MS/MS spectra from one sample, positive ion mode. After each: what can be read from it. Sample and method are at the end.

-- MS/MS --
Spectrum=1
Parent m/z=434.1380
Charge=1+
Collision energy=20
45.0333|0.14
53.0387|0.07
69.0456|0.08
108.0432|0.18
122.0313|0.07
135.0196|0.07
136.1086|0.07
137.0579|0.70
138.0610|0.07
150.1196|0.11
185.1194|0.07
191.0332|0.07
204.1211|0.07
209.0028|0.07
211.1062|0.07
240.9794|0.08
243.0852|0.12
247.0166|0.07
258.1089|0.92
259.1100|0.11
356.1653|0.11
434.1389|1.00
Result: Precursor loses C6H8O6 to 258.1089. By mass alone: 69.0456 C3H5N2+, 45.0333 C2H5O+. RT = 309 s

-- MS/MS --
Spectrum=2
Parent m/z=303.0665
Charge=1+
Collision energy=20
41.0383|0.03
43.0172|0.11 C2H3O+
44.0485|0.04
45.0327|0.06 C2H5O+
53.0384|0.05 C4H5+
55.0173|0.04 C3H3O+
57.0328|0.07 C3H5O+
60.0799|0.08
71.0113|0.03
71.0489|0.02
72.0794|0.02
73.0267|0.03
85.0271|0.11 C4H5O2+
127.0370|1.00 C6H7O3+ (C6H8O6 lost)
128.0398|0.03
159.0280|0.02
Result: Ion C12H15O9+, likely [M+H]+ of C12H14O9; structure open. This scan alone may not settle the call. Estimated probability 0.90. RT = 315 s

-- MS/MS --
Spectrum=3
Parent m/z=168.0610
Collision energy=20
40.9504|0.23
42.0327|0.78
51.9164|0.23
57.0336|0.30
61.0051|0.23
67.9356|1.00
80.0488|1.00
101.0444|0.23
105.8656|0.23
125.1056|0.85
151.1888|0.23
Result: By mass alone: 42.0327 C2H4N+. RT = 265 s

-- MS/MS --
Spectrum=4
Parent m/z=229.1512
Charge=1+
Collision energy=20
44.0487|0.01 C2H6N+ (C9H15NO3 lost)
45.0565|0.01
46.9204|0.01
55.0154|0.01
55.0536|0.01
57.0319|0.01
58.0644|0.17 C3H8N+ (C8H13NO3 lost)
59.0720|0.05
60.0798|0.22 C3H10N+ (C8H11NO3 lost)
68.0472|0.02
70.0646|0.22 C4H8N+ (C7H13NO3 lost)
72.0796|0.01
98.0583|0.01
114.0530|0.04 C5H8NO2+ (C6H13NO lost)
115.0583|0.01
124.0754|0.02 C7H10NO+ (C4H11NO2 lost)
125.0759|0.01
142.0839|0.28 C7H12NO2+ (C4H9NO lost)
143.0867|0.02
170.0790|0.03 C8H12NO3+ (C3H9N lost)
184.1022|0.01
229.1513|1.00 C11H21N2O3+ precursor
Result: Best ion formula, uncertain: C11H21N2O3+. Estimated probability 0.65. RT = 270 s

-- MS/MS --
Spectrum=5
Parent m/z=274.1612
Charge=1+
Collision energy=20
41.0376|0.08 C3H5+
42.0338|0.26 C2H4N+
43.0175|1.00 C2H3O+
44.0484|0.10 C2H6N+
56.0494|0.33 C3H6N+
60.0793|0.29 C3H10N+
85.0281|0.16 C4H5O2+ (C9H19NO3 lost)
85.0375|0.10
113.0577|0.22 C6H9O2+ (C7H15NO3 lost)
121.0621|0.10
128.0601|0.08
130.0480|0.08 C5H8NO3+ (C8H16O2 lost)
135.0803|0.08 C9H11O+ (C4H13NO4 lost)
144.0103|0.21
150.0254|0.08
155.0162|0.08
156.0061|0.08
184.9886|0.12
225.1096|0.08 C12H17O4+ (CH7NO lost)
229.1152|0.08
233.0548|0.08
274.1618|0.21 C13H24NO5+ precursor
Result: Best ion formula, uncertain: C13H24NO5+. This scan alone may not settle the call. Estimated probability 0.82. RT = 309 s

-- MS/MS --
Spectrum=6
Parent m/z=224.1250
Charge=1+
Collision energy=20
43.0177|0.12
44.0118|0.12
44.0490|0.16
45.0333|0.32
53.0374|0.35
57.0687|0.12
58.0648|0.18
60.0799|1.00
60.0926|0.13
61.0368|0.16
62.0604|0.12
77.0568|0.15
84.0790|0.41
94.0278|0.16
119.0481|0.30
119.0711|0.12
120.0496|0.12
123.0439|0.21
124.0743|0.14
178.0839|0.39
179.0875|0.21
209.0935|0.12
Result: Ranked ion formulas (unconfirmed): C12H18NO3+ 0.15. Precursor loses C2H6O to 178.0839. By mass alone: 84.0790 C5H10N+, 62.0604 C2H8NO+, 60.0799 C3H10N+, 58.0648 C3H8N+, 57.0687 C4H9+, 45.0333 C2H5O+, 44.0490 C2H6N+, 43.0177 C2H3O+. Often a marker: 84.0790 (lysine or pipecolate immonium); isomers are possible. RT = 286 s

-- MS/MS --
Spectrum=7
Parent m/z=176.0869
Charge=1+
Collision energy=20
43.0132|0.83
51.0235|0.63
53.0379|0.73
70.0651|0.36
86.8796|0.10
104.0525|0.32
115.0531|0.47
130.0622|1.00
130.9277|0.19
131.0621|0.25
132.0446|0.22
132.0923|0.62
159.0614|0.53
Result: Precursor loses NH3 to 159.0614. By mass alone: 70.0651 C4H8N+. Often a marker: 70.0651 (proline immonium); isomers are possible. RT = 262 s

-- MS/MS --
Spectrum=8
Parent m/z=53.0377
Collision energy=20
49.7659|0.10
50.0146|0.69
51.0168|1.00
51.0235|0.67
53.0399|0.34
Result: The ion is C4H5+. Possibly formed in the source. RT = 303 s

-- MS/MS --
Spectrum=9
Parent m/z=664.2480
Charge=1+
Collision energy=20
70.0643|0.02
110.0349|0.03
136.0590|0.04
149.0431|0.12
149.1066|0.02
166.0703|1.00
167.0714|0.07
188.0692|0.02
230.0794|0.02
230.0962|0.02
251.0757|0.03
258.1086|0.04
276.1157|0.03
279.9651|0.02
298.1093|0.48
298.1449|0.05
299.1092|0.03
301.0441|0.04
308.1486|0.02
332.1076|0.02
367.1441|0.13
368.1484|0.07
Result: Ranked ion formulas (unconfirmed): C39H38NO9+ 0.11. RT = 304 s

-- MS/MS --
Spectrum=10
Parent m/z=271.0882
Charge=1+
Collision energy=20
41.0378|0.03
43.0173|0.11 C2H3O+
45.0332|0.04
55.0169|0.15 C3H3O+
57.0326|0.34 C3H5O+
59.0482|0.06 C3H7O+
61.0273|0.07 C2H5O2+
69.0329|0.03
73.0274|0.07 C3H5O2+ (C8H10N2O4 lost)
85.0254|0.02
115.0374|0.03
122.0218|1.00 C6H4NO2+ (C5H11NO4 lost)
123.0248|0.08
133.0486|0.06 C5H9O4+ (C6H6N2O2 lost)
139.0484|0.87 C6H7N2O2+ (C5H8O4 lost)
140.0326|0.04 C6H6NO3+ (C5H9NO3 lost)
140.0515|0.05
Result: Ion C11H15N2O6+, likely [M+H]+ of C11H14N2O6; structure open. Estimated probability 0.73. RT = 295 s.
Ranked candidates for C11H14N2O6 [M+H]+: 1 Beta-ribofuranosylpyridin-4-one 3-carboxamide, NC(=O)c1cn(C2OC(CO)C(O)C2O)ccc1=O: 0.12; not listed: 0.88

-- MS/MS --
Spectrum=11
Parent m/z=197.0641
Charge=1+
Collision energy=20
41.0248|0.11
42.0333|0.83 C2H4N+ (C5H5N3O3 lost)
43.0172|0.16 C2H3O+ (C5H6N4O2 lost)
43.0299|0.10
43.0393|0.08
53.0124|0.21 C2HN2+ (C5H8N2O3 lost)
53.0358|0.08
55.0287|0.08 C2H3N2+ (C5H6N2O3 lost)
56.0355|0.08
56.0486|0.13 C3H6N+ (C4H3N3O3 lost)
57.0445|0.10 C2H5N2+ (C5H4N2O3 lost)
61.0285|0.09 C2H5O2+ (C5H4N4O lost)
68.0357|0.15
69.0436|0.19 C3H5N2+ (C4H4N2O3 lost)
85.0362|0.07
126.0626|0.07
138.0500|0.10
156.0618|0.10
157.0421|0.10
179.0557|0.08 C7H7N4O2+ (H2O lost)
182.0403|0.20
197.0647|1.00 C7H9N4O3+ precursor
Result: The ion is C7H9N4O3+. This scan alone may not settle the call. Estimated probability 0.96. RT = 306 s.
Ranked candidates for C7H8N4O3 [M+H]+: 6,8-dihydroxy-3,7-dimethylpurin-2-one, Cn1c(=O)[nH]c(=O)c2c1[nH]c(=O)n2C: 0.28; Cn1c(=O)[nH]c(=O)c2[nH]c(=O)n(C)c21: 0.10; 1,7-dimethyluric acid, Cn1c(=O)[nH]c2[nH]c(=O)n(C)c2c1=O: 0.04; not listed: 0.58

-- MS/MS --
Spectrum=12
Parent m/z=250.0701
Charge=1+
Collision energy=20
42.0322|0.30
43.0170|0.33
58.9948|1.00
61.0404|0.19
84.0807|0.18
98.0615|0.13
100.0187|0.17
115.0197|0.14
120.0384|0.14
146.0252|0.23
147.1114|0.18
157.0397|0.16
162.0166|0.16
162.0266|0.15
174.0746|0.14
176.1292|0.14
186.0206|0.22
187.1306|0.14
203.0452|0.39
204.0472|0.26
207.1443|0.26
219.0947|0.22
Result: By mass alone: 84.0807 C5H10N+, 43.0170 C2H3O+, 42.0322 C2H4N+. Often a marker: 84.0807 (lysine or pipecolate immonium); isomers are possible. RT = 275 s

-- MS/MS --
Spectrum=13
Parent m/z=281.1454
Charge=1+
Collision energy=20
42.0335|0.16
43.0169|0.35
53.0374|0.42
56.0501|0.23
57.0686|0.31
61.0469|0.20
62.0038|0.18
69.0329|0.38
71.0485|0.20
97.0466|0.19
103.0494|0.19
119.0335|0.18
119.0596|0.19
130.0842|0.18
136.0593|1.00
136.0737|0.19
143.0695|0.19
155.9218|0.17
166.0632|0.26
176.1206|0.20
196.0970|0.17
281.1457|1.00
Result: Ranked ion formulas (unconfirmed): C14H21N2O4+ 0.12. By mass alone: 57.0686 C4H9+, 56.0501 C3H6N+, 43.0169 C2H3O+, 42.0335 C2H4N+. RT = 300 s

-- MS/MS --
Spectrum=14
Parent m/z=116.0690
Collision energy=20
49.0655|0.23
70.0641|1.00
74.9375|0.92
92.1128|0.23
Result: Best ion formula, uncertain: C5H10NO2+. RT = 275 s

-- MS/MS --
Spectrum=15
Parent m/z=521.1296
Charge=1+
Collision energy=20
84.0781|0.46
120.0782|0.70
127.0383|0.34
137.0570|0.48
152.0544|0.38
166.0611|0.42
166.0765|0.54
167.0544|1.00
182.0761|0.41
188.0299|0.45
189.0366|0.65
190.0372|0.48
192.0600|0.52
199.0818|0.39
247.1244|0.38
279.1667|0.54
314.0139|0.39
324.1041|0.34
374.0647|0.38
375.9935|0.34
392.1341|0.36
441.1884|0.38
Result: Ranked ion formulas (unconfirmed): C22H25N4O9S+ 0.12. RT = 305 s

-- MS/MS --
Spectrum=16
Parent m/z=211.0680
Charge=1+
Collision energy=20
53.0378|0.07 C4H5+ (C5H6N2O4 lost)
54.0452|0.04
55.0529|0.02
70.0639|0.08 C4H8N+ (C5H3NO4 lost)
80.0480|0.03
82.0654|0.02
108.0418|0.07
109.0512|0.10
110.0587|0.03
119.0586|0.02
137.0695|0.07 C7H9N2O+ (C2H2O3 lost)
138.0523|0.04
147.0538|0.05 C8H7N2O+ (CH2O2 + H2O lost)
150.0403|0.09
151.0452|0.03
165.0632|1.00 C8H9N2O2+ (CH2O2 lost)
166.0666|0.20
167.0779|0.07
170.0776|0.05
185.1022|0.02
211.0686|0.44 C9H11N2O4+ precursor
Result: Ion C9H11N2O4+, likely [M+H]+ of C9H10N2O4; structure open. Likely class: Carboxylic acids and derivatives. This scan alone may not settle the call. Estimated probability 0.93. RT = 313 s

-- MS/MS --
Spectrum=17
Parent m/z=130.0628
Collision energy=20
42.0335|0.15 C2H4N+ (C7H4 lost)
43.0176|0.14
50.0144|0.12
51.0223|1.00 C4H3+ (C5H5N lost)
51.0681|0.11
53.0365|0.13 C4H5+ (C5H3N lost)
55.0459|0.03
56.0181|0.03
77.0391|0.17 C6H5+ (C3H3N lost)
84.0422|0.08
103.0512|0.18
130.0633|0.24 C9H8N+ precursor
Result: Ion C9H8N+, likely [M+H]+ of C9H7N; structure open. This scan alone may not settle the call. Estimated probability 0.79. RT = 260 s.
Ranked candidates: Quinoline, c1ccc2ncccc2c1 as [M+H]+: 0.45; Isoquinoline, c1ccc2cnccc2c1 as [M+H]+: 0.05; pentacyclo[5.1.0.02,4.03,5.06,8]octane-3-carbonitrile, N#CC12C3C4C5C4C5C1C32 as [M+H]+: 0.04; Quinolizinium, c1cc[n+]2ccccc2c1 as [M]+: 0.04; not listed: 0.42

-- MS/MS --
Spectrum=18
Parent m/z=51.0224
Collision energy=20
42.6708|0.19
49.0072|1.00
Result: The ion is C4H3+. Possibly formed in the source. RT = 309 s

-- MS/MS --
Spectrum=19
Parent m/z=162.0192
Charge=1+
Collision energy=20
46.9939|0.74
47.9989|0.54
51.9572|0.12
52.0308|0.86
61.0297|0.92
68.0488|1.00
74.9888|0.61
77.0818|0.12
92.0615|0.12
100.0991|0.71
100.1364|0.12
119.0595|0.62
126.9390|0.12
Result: Ranked ion formulas (unconfirmed): C5H8NO3S+ 0.59. If C5H8NO3S+: fragment formulas: 74.9888 C2H3OS+, 68.0488 C4H6N+, 61.0297 C2H5O2+, 46.9939 CH3S+. RT = 289 s

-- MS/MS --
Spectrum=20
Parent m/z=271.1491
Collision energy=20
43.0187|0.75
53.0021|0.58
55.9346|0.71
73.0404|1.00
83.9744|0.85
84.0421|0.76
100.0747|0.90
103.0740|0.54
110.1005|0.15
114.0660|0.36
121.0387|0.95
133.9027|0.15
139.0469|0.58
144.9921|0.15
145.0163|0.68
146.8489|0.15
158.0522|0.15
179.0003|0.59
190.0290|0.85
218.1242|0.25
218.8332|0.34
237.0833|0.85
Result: By mass alone: 73.0404 C2H5N2O+, 43.0187 C2H3O+. RT = 262 s

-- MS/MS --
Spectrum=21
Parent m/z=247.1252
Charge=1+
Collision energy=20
55.0533|0.11 C4H7+ (C6H12N2O5 lost)
56.0483|0.03
72.0801|1.00 C4H10N+ valine immonium
73.0833|0.06
84.0435|0.23 C4H6NO+ (C6H13NO4 lost)
118.0845|0.17 C5H12NO2+ (*NC(C(=O)O)C(C)C)
130.0475|0.11 C5H8NO3+ (*C(=O)CCC(N)C(=O)O)
156.0983|0.06
184.0940|0.24 C9H14NO3+ (CH5NO2 lost)
230.0986|0.08 C10H16NO5+ (NH3 lost)
Result: [M+H]+ of C10H18N2O5, probably gamma-glutamylvaline, CC(C)C(NC(=O)CCC(N)C(=O)O)C(=O)O. Likely class: Carboxylic acids and derivatives. Estimated probability 0.71. RT = 301 s.
Ranked candidates for C10H18N2O5 [M+H]+: gamma-glutamylvaline, CC(C)C(NC(=O)CCC(N)C(=O)O)C(=O)O: 0.71; 2-amino-5-[[(1S)-1-carboxybutyl]amino]-5-oxopentanoic acid, CCCC(NC(=O)CCC(N)C(=O)O)C(=O)O: 0.04; not listed: 0.25

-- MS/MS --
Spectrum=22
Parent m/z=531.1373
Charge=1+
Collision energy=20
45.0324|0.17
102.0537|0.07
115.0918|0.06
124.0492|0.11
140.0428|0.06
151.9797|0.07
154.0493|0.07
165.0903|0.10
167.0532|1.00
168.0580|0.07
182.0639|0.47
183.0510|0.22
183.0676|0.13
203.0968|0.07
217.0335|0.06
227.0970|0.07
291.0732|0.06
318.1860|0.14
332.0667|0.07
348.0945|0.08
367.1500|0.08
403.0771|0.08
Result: By mass alone: 102.0537 C4H8NO2+, 45.0324 C2H5O+. RT = 297 s

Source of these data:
Species: Homo sapiens
Acquired on: Bruker TIMS tof MS
Study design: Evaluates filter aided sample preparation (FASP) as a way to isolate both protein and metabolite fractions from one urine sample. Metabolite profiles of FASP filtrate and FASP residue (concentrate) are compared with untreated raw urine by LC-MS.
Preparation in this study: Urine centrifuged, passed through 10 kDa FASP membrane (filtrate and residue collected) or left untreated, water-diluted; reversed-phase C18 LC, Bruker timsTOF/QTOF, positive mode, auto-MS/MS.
Material: urine
Extract: FASP filtrate
This injection: chromatography: Reversed phase; Bruker Intensity Solo 1.8 C18-2 (2.1 × 100 mm 1.8 μm 90 Å); factor: Metabolite peak Area
Study: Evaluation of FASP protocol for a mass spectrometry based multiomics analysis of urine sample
